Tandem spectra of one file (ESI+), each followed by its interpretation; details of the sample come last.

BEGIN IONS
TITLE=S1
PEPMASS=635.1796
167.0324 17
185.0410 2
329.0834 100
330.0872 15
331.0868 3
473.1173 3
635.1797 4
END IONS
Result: Best ion formula, uncertain: C24H36NaO18+. (p = 0.66). Eluted at 24 s.
Peak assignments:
m/z 635.1797 precursor
m/z 167.0324 C8H7O4+

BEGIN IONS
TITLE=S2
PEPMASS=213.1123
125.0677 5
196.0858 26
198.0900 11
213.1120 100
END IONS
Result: C12H13N4+; most likely C12H12N4 as [M+H]+. No structure assigned. A better scan would help confirm this. (p = 0.85). Eluted at 181 s.
Peak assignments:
m/z 213.1120 precursor
m/z 196.0858 C12H10N3+
Structure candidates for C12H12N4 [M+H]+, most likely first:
0.37 Cc1cc2ncccc2c2nc(N)n(C)c12
0.63 not listed

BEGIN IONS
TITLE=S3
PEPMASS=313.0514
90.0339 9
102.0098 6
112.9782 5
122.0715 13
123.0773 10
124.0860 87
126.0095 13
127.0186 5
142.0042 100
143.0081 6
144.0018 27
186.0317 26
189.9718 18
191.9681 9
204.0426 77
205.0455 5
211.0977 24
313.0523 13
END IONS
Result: [M+H]+ of C12H13ClN4O2S; best candidate, uncertain: Cc1cc(C)nc(NS(=O)(=O)c2ccc(N)c(Cl)c2)n1. Likely class: Benzene and substituted derivatives. (p = 0.65). Eluted at 253 s.
Peak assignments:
m/z 313.0523 precursor
m/z 211.0977 C12H11N4+
m/z 189.9718 C6H5ClNO2S+
m/z 186.0317 C6H8N3O2S+
m/z 142.0042 C6H5ClNO+
m/z 126.0095 C6H5ClN+
m/z 124.0860 C6H10N3+
m/z 112.9782 C5H2ClO+
m/z 102.0098 C4H5ClN+
m/z 90.0339 C6H4N+
Structure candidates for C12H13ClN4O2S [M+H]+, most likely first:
0.65 Cc1cc(C)nc(NS(=O)(=O)c2ccc(N)c(Cl)c2)n1
0.05 Cc1cc(C)nc(NS(=O)(=O)c2ccc(N)cc2Cl)n1
0.30 not listed

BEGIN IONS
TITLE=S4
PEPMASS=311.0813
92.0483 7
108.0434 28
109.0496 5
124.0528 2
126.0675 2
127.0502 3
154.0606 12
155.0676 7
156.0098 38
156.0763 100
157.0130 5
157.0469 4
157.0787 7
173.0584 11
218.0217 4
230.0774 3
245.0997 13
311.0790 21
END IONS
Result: Likely Sulfadimethoxine, COc1cc(NS(=O)(=O)c2ccc(N)cc2)nc(OC)n1 (C12H14N4O4S, [M+H]+). Likely class: Benzene and substituted derivatives. (p = 0.79). Eluted at 261 s.
Peak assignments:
m/z 311.0790 precursor
m/z 156.0763 C6H10N3O2+ (*Nc1cc(OC)nc(OC)n1)
m/z 156.0098 C6H6NO2S+ (*S(=O)(=O)c1ccc(N)cc1)
m/z 154.0606 C6H8N3O2+ (*Nc1cc(OC)nc(OC)n1)
m/z 108.0434 C6H6NO+
m/z 92.0483 C6H6N+ (*c1ccc(N)cc1)
Structure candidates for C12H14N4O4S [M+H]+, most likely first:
0.79 Sulfadimethoxine, COc1cc(NS(=O)(=O)c2ccc(N)cc2)nc(OC)n1
0.09 sulphamoprine, COc1cc(OC)nc(NS(=O)(=O)c2ccc(N)cc2)n1
0.05 Sulfadoxine, COc1ncnc(NS(=O)(=O)c2ccc(N)cc2)c1OC
0.07 not listed

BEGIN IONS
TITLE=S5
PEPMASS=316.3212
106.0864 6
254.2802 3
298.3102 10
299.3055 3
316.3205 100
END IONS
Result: Composition C19H42NO2+; not identified further. (p = 1.00). Eluted at 407 s.
Peak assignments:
m/z 316.3205 precursor
m/z 298.3102 C19H40NO+
m/z 106.0864 C4H12NO2+
Structure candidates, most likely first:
0.27 FA 19:0, CCCCCCCCCCCCCCCCCCC(=O)O as [M+NH4]+
0.06 3-(hexadecylamino)propane-1,2-diol, CCCCCCCCCCCCCCCCNCC(O)CO as [M+H]+
0.04 Methyl stearate, CCCCCCCCCCCCCCCCCC(=O)OC as [M+NH4]+
0.63 not listed

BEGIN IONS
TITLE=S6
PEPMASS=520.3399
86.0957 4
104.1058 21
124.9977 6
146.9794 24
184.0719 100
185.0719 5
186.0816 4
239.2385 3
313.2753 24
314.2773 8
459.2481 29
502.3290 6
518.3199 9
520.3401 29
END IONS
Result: A weak lead: LPC 18:2, C26H50NO7P, [M+H]+. (p = 0.54). Eluted at 414 s.
Peak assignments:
m/z 520.3401 precursor
m/z 184.0719 C5H15NO4P+
m/z 104.1058 C5H14NO+

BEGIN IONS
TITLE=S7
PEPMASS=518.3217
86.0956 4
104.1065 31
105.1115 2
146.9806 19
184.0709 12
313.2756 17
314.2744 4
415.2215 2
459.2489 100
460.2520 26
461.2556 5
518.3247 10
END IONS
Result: Composition C24H50NNaO7P+; not identified further. Eluted at 422 s.

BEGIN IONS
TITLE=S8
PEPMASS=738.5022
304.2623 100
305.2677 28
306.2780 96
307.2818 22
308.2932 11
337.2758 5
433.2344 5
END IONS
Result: C41H73NO8P+; most likely C41H72NO8P as [M+H]+. No structure assigned. Likely class: Glycerophospholipids. (p = 0.80). Eluted at 555 s.
Peak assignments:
m/z 433.2344 C21H38O7P+
m/z 308.2932 C20H38NO+
m/z 306.2780 C20H36NO+
m/z 304.2623 C20H34NO+
Structure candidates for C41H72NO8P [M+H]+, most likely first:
0.50 CCC=CCC=CCC=CCCCCCCCC(=O)OCC(O)COP(=O)(O)OCCNC(=O)CCCCCCCC=CCC=CCCCCC
0.50 not listed

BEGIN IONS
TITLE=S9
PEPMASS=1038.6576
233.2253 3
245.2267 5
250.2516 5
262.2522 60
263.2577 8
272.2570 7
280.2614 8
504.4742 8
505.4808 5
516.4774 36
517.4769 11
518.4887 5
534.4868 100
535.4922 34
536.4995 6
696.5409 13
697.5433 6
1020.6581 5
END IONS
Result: C52H96NO19+; most likely C52H95NO19 as [M+H]+. No structure assigned. Some main peaks are unassigned, so the spectrum may be mixed. Eluted at 560 s.

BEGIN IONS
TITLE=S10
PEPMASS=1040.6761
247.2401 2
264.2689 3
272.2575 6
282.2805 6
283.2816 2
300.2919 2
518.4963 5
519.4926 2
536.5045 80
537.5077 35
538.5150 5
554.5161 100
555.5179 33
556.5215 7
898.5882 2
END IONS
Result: Best ion formula, uncertain: C52H98NO19+. Some main peaks are unassigned, so the spectrum may be mixed. Eluted at 573 s.

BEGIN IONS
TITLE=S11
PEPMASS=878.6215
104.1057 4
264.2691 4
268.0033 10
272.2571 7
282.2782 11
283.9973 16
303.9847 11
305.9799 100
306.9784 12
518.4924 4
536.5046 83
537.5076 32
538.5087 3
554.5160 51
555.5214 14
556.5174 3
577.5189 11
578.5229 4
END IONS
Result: Best ion formula, uncertain: C46H88NO14+. Eluted at 584 s.

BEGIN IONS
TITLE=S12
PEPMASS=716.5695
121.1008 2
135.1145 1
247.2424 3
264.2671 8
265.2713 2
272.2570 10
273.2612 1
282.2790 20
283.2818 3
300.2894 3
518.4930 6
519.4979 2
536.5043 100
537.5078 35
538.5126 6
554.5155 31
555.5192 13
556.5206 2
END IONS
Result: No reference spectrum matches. No confident formula. Losses from the precursor: C6H10O5 to 554.5155, C6H12O6 to 536.5043. Eluted at 603 s.

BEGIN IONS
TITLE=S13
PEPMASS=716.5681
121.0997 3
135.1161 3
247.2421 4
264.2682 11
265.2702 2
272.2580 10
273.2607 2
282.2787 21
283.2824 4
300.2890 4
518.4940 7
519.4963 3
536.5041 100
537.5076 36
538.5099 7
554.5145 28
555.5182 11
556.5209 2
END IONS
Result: Composition C40H78NO9+; not identified further. Eluted at 603 s.

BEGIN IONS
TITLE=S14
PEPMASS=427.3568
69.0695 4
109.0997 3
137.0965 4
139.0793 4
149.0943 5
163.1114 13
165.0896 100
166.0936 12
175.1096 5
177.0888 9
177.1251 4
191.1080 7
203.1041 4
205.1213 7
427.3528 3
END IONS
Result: Best ion formula, uncertain: C29H47O2+. Another ion of the same compound would help confirm this. (p = 0.61). Eluted at 617 s.
Peak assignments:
m/z 427.3528 precursor
m/z 205.1213 C13H17O2+
m/z 165.0896 C10H13O2+
m/z 163.1114 C11H15O+
m/z 149.0943 C10H13O+

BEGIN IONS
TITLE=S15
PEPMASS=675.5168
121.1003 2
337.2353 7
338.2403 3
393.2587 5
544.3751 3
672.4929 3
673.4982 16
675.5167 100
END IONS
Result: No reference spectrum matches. Ranked ion formulas (unconfirmed): C39H72NaO7+ (89% of fragment height). Low-mass fragments fit 121.1003 C9H13+. Eluted at 621 s.

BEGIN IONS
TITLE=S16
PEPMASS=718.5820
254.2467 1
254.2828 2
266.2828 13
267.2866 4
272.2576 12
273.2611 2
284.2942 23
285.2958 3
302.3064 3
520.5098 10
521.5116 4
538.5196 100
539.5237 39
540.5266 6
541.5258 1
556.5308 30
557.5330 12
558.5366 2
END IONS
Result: Composition C40H80NO9+; not identified further. Eluted at 627 s.

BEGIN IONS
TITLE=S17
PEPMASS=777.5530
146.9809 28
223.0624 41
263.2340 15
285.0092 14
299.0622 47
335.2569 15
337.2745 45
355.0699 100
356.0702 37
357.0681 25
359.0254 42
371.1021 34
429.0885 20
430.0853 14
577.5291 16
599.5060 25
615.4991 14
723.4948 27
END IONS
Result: Likely siloxane background ion. (p = 0.95). Eluted at 628 s.

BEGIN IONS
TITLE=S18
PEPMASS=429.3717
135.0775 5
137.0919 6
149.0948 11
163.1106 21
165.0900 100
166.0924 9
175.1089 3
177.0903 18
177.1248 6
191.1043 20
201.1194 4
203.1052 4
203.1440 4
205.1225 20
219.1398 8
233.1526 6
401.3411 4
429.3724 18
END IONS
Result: Composition C29H49O2+; not identified further. A better scan would help confirm this. (p = 0.94). Eluted at 630 s.
Peak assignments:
m/z 429.3724 precursor
m/z 233.1526 C15H21O2+
m/z 177.0903 C11H13O2+
m/z 165.0900 C10H13O2+
m/z 163.1106 C11H15O+
m/z 149.0948 C10H13O+
Structure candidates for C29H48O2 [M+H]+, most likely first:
0.30 C=C(C)CCCC(C)CCCC(C)CCCC1(C)CCc2c(C)c(O)c(C)c(C)c2O1
0.03 C=C(C)C(CCC(C)CCCC(C)C)CCC1(C)CCc2c(C)c(O)c(C)c(C)c2O1
0.67 not listed

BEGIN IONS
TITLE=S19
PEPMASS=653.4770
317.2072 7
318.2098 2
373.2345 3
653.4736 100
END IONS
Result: Best ion formula, uncertain: C39H66NaO6+. Eluted at 630 s.
Peak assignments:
m/z 653.4736 precursor
m/z 317.2072 C18H30NaO3+

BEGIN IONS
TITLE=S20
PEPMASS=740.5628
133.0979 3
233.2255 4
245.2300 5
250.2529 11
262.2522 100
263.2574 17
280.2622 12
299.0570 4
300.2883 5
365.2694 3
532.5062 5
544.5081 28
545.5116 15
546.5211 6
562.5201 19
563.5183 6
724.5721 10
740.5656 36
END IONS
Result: A weak lead: HexCer 34:0;O3, C40H79NO9, [M+Na]+. Another ion of the same compound would help confirm this. (p = 0.65). Eluted at 630 s.
Peak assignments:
m/z 740.5656 precursor
m/z 545.5116 C33H69O5+
m/z 300.2883 C18H38NO2+
m/z 280.2622 C18H34NO+
m/z 262.2522 C18H32N+
m/z 233.2255 C17H29+

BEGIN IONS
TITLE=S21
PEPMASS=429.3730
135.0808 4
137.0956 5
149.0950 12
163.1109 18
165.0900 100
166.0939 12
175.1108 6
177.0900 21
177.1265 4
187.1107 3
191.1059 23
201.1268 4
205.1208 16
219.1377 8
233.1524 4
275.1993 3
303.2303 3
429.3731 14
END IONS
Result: C29H49O2+; most likely C29H48O2 as [M+H]+. No structure assigned. Likely class: Prenol lipids. (p = 0.73). Eluted at 631 s.
Peak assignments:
m/z 429.3731 precursor
m/z 233.1524 C15H21O2+
m/z 219.1377 C14H19O2+
m/z 205.1208 C13H17O2+
m/z 201.1268 C14H17O+
m/z 191.1059 C12H15O2+
m/z 177.0900 C11H13O2+
m/z 175.1108 C12H15O+
m/z 165.0900 C10H13O2+
m/z 163.1109 C11H15O+
m/z 149.0950 C10H13O+
m/z 137.0956 C9H13O+
Structure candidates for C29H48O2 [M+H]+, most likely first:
0.30 C=C(C)CCCC(C)CCCC(C)CCCC1(C)CCc2c(C)c(O)c(C)c(C)c2O1
0.03 C=C(C)C(CCC(C)CCCC(C)C)CCC1(C)CCc2c(C)c(O)c(C)c(C)c2O1
0.67 not listed

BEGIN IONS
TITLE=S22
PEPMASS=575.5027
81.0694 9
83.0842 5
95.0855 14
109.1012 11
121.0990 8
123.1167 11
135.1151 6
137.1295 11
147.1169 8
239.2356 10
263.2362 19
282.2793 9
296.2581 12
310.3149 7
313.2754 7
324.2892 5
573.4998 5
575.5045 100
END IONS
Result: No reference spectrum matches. No confident formula. Low-mass fragments fit 123.1167 C9H15+, 109.1012 C8H13+, 95.0855 C7H11+, 81.0694 C6H9+. Eluted at 634 s.

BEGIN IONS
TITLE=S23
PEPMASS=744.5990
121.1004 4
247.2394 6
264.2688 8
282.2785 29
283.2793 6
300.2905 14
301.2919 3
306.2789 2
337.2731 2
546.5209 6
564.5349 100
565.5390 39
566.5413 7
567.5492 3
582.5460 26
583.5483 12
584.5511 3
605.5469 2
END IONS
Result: Composition C42H82NO9+; not identified further. Eluted at 640 s.

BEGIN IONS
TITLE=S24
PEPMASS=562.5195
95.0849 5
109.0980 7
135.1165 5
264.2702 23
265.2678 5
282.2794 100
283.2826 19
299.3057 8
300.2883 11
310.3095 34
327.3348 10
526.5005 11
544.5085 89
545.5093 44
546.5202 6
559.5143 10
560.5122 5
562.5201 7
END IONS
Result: Best ion formula, uncertain: C36H68NO3+. The call may need more than this one scan. Eluted at 649 s.

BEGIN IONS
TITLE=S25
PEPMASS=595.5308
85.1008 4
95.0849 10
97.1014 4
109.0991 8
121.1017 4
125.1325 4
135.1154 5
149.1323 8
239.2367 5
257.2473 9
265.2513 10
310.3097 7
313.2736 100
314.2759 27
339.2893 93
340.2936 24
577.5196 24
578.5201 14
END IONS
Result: Best ion formula, uncertain: C37H71O5+. Eluted at 662 s.

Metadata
Source given for the study: food metagenome
Acquired on: maXis
Run details: method: C18 reverse phase, positive ESI, maXis Impact HD; material: donut wine; extract: ethanol-water (19:1); food source: plant
Title: GFOP - Food - Italy - Italy plate2
